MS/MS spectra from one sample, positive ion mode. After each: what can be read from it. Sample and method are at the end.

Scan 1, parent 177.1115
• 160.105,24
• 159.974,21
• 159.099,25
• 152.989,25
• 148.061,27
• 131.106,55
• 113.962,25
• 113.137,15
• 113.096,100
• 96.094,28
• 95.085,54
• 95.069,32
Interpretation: Ion C8H17O4+, likely [M+H]+ of C8H16O4; structure open. Retention 162 s.
Peak formulas, by exact mass: 131.106 C7H15O2+ | 113.096 C7H13O+ | 95.085 C7H11+

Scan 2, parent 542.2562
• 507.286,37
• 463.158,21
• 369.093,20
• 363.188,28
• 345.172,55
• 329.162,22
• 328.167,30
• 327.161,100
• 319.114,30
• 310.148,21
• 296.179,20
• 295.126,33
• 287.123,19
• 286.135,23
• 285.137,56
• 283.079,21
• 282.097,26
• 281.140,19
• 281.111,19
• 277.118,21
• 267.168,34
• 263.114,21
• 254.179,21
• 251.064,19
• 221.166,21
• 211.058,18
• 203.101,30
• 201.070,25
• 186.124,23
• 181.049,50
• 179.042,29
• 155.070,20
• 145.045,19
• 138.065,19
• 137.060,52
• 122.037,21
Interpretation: Composition C26H40NO11+; not identified further. A better scan would help confirm this. Retention 180 s.
Peak formulas, by exact mass: 319.114 C17H19O6+ | 310.148 C12H24NO8+ | 283.079 C13H15O7+ | 282.097 C13H16NO6+ | 281.140 C15H21O5+ | 263.114 C11H19O7+ | 211.058 C10H11O5+ | 201.070 C16H9+ | 181.049 C9H9O4+ | 155.070 C8H11O3+ | 137.060 C8H9O2+

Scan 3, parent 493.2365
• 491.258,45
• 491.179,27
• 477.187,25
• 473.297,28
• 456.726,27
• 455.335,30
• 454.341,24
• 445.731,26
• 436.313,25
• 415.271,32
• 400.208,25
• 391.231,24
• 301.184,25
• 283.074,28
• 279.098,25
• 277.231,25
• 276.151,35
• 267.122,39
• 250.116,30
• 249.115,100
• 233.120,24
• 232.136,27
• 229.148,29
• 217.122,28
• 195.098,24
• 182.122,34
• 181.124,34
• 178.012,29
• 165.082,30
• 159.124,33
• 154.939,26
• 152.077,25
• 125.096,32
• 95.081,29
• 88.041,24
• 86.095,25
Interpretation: By mass alone: 88.041 C3H6NO2+, 86.095 C5H12N+. Often a marker: 86.095 (leucine or isoleucine immonium); isomers are possible. Formula: undetermined. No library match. Retention 280 s.

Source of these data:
Sample origin: Homo sapiens
Mass spectrometer: maXis
Study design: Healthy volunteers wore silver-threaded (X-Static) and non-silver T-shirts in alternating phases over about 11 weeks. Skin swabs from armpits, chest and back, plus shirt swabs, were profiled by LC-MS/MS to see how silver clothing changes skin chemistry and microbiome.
Time: Week 12
Material: skin swab, armpit
Clinical group: healthy
Method: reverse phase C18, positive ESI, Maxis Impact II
Study: Lululemon clothes study
